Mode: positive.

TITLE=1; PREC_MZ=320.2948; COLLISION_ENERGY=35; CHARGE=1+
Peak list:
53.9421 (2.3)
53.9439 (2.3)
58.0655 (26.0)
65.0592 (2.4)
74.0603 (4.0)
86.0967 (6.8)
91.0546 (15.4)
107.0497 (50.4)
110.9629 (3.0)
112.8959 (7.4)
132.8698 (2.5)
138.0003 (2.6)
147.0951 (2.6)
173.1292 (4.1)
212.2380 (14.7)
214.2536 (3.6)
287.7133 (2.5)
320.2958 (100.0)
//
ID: Likely formula C21H38NO ([M]+, ion C21H38NO+). Confidence 0.80. Retention time: 3.1 min.
Peaks: 58.0655 = C3H8N+ | 74.0603 = C3H8NO+ | 86.0967 = C5H12N+ | 91.0546 = C7H7+ | 107.0497 = C7H7O+ | 212.2380 = C14H30N+ loss of C7H8O | 214.2536 = C14H32N+ loss of C7H6O | 320.2958 = C21H38NO+ precursor
Structure candidates for C21H38NO [M]+, most likely first: dodecyl-[(3-hydroxyphenyl)methyl]-dimethylazanium, CCCCCCCCCCCC[N+](C)(C)Cc1cccc(O)c1 28% | CCCCCCCCCCCC[N+](C)(C)C(O)c1ccccc1 (in silico) 12% | other 60%

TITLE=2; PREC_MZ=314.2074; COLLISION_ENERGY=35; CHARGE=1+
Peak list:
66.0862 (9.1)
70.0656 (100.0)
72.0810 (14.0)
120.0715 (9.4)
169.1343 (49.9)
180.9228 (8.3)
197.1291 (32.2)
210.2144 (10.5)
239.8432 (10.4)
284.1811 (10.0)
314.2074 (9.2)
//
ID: [M+H]+ of C15H27N3O4; probably Pro-Val-Val, CC(C)C(NC(=O)C(NC(=O)C1CCCN1)C(C)C)C(=O)O or a near isomer. Confidence 0.72. Retention time: 3.1 min.
Peaks: 70.0656 = C4H8N+ | 72.0810 = C4H10N+ | 169.1343 = C9H17N2O+ loss of C6H11NO3 | 197.1291 = C10H17N2O2+ loss of C5H11NO2 | 314.2074 = C15H28N3O4+ precursor
Structure candidates for C15H27N3O4 [M+H]+, most likely first: Pro-Val-Val, CC(C)C(NC(=O)C(NC(=O)C1CCCN1)C(C)C)C(=O)O 72% | other 28%

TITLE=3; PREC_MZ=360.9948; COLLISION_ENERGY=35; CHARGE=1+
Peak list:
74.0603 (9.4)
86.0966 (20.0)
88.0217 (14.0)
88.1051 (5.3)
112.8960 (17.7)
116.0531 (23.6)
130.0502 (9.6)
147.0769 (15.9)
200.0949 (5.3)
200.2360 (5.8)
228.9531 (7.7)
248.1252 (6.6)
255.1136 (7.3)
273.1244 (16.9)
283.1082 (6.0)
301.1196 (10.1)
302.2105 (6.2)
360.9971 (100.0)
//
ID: Mass differences fit C5H8O4 to 228.9531. No confident formula. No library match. Retention time: 3.1 min.

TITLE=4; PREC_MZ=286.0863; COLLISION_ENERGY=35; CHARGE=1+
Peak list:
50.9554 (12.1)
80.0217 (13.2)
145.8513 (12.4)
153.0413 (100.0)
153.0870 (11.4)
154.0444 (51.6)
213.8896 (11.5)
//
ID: Likely formula C10H12N4O6 ([M+H]+, ion C10H13N4O6+). What was isolated is the M+1 isotope of that ion. Confidence 0.86. Retention time: 3.1 min.

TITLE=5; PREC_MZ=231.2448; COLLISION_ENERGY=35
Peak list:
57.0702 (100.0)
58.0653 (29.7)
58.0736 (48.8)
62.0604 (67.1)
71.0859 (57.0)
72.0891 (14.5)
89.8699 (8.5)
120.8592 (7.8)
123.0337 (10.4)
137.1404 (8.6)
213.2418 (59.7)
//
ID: No confident formula. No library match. The spectrum may be mixed. Retention time: 3.2 min.

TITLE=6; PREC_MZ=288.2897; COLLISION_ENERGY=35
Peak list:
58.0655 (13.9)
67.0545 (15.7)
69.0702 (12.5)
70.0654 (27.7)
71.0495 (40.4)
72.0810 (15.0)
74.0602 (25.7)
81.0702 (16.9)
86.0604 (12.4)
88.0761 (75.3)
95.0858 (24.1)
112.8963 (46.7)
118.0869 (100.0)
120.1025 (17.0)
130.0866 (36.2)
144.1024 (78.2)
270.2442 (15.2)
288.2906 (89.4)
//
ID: Ion formula probably C17H38NO2+. Confidence 0.87. The spectrum may be mixed. Retention time: 3.2 min.
Peaks: 58.0655 = C3H8N+ | 67.0545 = C5H7+ | 69.0702 = C5H9+ | 70.0654 = C4H8N+ | 71.0495 = C4H7O+ | 72.0810 = C4H10N+ | 74.0602 = C3H8NO+ | 81.0702 = C6H9+ | 86.0604 = C4H8NO+ | 88.0761 = C4H10NO+ | 95.0858 = C7H11+ loss of C10H27NO2 | 118.0869 = C5H12NO2+ loss of C12H26 | 120.1025 = C5H14NO2+ loss of C12H24 | 288.2906 = C17H38NO2+ precursor
Structure candidates for C17H34O2 [M+NH4]+, most likely first: FA 17:0, CCCCCCCCCCCCCCCCC(=O)O 30% | Methyl hexadecanoate, CCCCCCCCCCCCCCCC(=O)OC 16% | other 54%

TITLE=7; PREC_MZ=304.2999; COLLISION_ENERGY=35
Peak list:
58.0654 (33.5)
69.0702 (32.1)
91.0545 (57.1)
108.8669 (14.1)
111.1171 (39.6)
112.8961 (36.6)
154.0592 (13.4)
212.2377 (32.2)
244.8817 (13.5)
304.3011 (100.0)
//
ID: [M]+ of C21H38N; probably Benzododecinium, CCCCCCCCCCCC[N+](C)(C)Cc1ccccc1 or a near isomer. Class: Benzene and substituted derivatives. Confidence 0.79. The spectrum may be mixed. Retention time: 4.0 min.
Peaks: 58.0654 = C3H8N+ | 69.0702 = C5H9+ | 91.0545 = C7H7+ | 111.1171 = C8H15+ loss of C13H23N | 212.2377 = C14H30N+ loss of C7H8 | 304.3011 = C21H38N+ precursor
Structure candidates for C21H38N [M]+, most likely first: Benzododecinium, CCCCCCCCCCCC[N+](C)(C)Cc1ccccc1 79% | other 21%

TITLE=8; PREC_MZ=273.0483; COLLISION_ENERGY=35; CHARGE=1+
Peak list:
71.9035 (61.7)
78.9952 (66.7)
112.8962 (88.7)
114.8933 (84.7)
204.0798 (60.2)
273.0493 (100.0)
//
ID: Reads as inorganic or metal-containing ion. Confidence 0.65. Retention time: 4.3 min.

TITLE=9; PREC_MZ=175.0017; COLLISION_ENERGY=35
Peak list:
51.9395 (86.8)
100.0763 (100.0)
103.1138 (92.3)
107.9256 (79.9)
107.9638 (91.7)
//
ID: Composition C5H4KN4O+; not identified further. This ion alone may not settle the call. Some main peaks are unassigned, so the spectrum may be mixed. The spectrum may be mixed. Retention time: 4.4 min.

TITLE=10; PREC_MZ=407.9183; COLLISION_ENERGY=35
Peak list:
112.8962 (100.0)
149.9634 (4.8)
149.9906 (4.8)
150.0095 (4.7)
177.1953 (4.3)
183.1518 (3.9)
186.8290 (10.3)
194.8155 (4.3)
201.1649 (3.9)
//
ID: Reads as inorganic or metal-containing ion. Confidence 0.65. Retention time: 4.6 min.

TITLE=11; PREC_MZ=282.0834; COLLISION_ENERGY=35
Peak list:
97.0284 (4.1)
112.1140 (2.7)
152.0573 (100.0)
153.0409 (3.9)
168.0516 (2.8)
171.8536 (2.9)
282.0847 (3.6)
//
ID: Likely formula C10H11N5O5 ([M+H]+, ion C10H12N5O5+). Confidence 0.88. Retention time: 4.9 min.
Peaks: 97.0284 = C5H5O2+ loss of C5H7N5O3 | 152.0573 = C5H6N5O+ loss of C5H6O4 | 282.0847 = C10H12N5O5+ precursor
Structure candidates for C10H11N5O5 [M+H]+, most likely first: N=C1N=C2C(=NCN2C(C=O)OC(C=O)CO)C(=O)N1 10% | Nc1nc2c(ncn2C2OC(C=O)C(O)C2O)c(=O)[nH]1 8% | other 82%

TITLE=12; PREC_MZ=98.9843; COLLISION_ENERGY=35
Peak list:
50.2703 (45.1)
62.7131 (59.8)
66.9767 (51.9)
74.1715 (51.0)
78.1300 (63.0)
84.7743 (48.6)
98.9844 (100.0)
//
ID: Composition H4O4P+; not identified further. May be an in-source fragment. Some main peaks are unassigned, so the spectrum may be mixed. Retention time: 5.2 min.

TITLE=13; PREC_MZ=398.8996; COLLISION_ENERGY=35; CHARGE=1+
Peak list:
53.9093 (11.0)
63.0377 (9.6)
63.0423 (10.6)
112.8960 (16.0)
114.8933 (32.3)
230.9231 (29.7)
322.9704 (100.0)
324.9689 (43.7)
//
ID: Reads as inorganic or metal-containing ion. Confidence 0.80. Retention time: 5.2 min.

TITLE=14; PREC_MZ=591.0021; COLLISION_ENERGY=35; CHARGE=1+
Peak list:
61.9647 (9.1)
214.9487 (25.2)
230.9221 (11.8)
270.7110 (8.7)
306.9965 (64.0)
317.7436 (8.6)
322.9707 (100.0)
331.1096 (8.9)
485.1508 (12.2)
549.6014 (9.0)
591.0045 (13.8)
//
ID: Reads as inorganic or metal-containing ion. Confidence 0.80. Retention time: 5.2 min.

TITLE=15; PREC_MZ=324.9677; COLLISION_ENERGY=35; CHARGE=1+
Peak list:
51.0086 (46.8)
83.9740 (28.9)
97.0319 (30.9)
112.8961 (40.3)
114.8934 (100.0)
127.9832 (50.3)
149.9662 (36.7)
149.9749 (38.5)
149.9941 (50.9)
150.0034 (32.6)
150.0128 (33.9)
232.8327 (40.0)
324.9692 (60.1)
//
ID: Reads as inorganic or metal-containing ion. Confidence 0.65. Retention time: 5.3 min.

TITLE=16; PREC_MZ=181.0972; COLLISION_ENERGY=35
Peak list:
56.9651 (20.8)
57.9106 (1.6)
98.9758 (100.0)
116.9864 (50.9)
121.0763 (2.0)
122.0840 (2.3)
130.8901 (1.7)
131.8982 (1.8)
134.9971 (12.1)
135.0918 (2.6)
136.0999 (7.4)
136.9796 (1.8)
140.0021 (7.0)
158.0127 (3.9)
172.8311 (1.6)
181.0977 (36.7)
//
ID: Composition C9H13N2O2+; not identified further. This ion alone may not settle the call. Some main peaks are unassigned, so the spectrum may be mixed. The spectrum may be mixed. Retention time: 5.3 min.

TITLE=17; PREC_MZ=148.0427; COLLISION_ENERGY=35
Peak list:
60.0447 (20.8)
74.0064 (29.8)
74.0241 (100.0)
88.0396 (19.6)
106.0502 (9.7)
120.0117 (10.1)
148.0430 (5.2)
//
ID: Ion formula probably C5H10NO2S+. Confidence 0.59. The spectrum may be mixed. Retention time: 5.4 min.
Peaks: 60.0447 = C2H6NO+ loss of C3H4OS | 74.0064 = C2H4NS+ loss of C3H6O2 | 74.0241 = C2H4NO2+ loss of C3H6S | 88.0396 = C3H6NO2+ loss of C2H4S | 120.0117 = C3H6NO2S+ loss of C2H4 | 148.0430 = C5H10NO2S+ precursor

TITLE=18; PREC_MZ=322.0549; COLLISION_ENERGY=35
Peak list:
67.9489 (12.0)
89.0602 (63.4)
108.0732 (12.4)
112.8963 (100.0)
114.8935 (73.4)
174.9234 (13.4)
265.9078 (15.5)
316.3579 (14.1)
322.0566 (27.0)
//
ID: Reads as inorganic or metal-containing ion. Confidence 0.80. The spectrum may be mixed. Retention time: 5.5 min.

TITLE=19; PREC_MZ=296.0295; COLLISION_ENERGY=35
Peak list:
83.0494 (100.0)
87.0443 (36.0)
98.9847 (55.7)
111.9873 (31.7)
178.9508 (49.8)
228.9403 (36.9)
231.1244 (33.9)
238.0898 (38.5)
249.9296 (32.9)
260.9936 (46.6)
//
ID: Ion formula probably C5H16NO9P2+. Confidence 0.52. Retention time: 5.7 min.
Peaks: 83.0494 = C5H7O+ | 87.0443 = C4H7O2+ | 98.9847 = H4O4P+ loss of C5H12NO5P | 178.9508 = H5O7P2+ loss of C5H11NO2 | 260.9936 = C5H11O8P2+ loss of H2O + NH3
Structure candidates for C5H12O9P2 [M+NH4]+, most likely first: 3-Methyl-1,2,3,4-tetrahydroxybutane-1,3-cyclic bisphosphate, CC1(CO)OP(=O)(O)OP(=O)(O)OCC1O 17% | other 83%

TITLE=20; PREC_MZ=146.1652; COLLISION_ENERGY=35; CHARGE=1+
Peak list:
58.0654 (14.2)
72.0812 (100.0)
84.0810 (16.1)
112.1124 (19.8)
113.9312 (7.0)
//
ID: [M+H]+ of C7H19N3, probably spermidine, NCCCCNCCCN. Class: Organonitrogen compounds. Confidence 0.90. Retention time: 5.8 min.
Peaks: 58.0654 = C3H8N+ loss of C4H12N2 | 72.0812 = C4H10N+ from *CCCCN
Structure candidates for C7H19N3 [M+H]+, most likely first: spermidine, NCCCCNCCCN 90% | other 10%

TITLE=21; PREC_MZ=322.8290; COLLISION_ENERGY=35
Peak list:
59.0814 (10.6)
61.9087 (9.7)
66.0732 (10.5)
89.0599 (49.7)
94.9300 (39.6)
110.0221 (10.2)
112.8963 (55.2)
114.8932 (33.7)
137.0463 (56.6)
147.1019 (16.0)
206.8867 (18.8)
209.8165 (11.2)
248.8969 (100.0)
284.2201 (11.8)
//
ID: No confident formula. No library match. The spectrum may be mixed. Retention time: 5.9 min.

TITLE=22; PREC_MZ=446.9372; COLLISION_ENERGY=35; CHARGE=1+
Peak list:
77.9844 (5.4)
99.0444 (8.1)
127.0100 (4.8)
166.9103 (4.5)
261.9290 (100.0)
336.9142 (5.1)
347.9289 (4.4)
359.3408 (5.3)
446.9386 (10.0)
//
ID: Reads as inorganic or metal-containing ion. Confidence 0.65. Retention time: 6.1 min.

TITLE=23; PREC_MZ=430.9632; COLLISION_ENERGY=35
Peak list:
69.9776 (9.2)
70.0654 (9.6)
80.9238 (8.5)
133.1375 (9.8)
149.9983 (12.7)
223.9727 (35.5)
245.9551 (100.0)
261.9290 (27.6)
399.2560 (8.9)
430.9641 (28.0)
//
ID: Reads as inorganic or metal-containing ion. Confidence 0.80. Retention time: 6.1 min.

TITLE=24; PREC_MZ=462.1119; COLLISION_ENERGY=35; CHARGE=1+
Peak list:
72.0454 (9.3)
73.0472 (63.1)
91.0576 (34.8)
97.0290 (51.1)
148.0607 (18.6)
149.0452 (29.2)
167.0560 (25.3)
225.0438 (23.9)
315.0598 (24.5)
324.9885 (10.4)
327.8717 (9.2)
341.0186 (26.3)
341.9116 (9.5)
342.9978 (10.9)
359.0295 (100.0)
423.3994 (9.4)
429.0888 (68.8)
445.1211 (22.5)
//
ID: No confident formula. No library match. The spectrum may be mixed. Retention time: 6.2 min.

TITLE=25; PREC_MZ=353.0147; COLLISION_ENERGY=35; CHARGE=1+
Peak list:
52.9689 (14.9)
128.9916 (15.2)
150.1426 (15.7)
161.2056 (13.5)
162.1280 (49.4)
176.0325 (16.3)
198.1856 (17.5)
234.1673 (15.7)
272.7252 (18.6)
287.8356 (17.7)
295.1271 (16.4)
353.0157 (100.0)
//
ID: Composition C8H15KN2O9P+; not identified further. This ion alone may not settle the call. Some main peaks are unassigned, so the spectrum may be mixed. Retention time: 6.3 min.

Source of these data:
Sample origin: Vibrio cholerae
Acquired on: Thermo Fusion Orbitrap
Strain: N16961 background
Material: bacterial cells
Method: hilic pos
Title: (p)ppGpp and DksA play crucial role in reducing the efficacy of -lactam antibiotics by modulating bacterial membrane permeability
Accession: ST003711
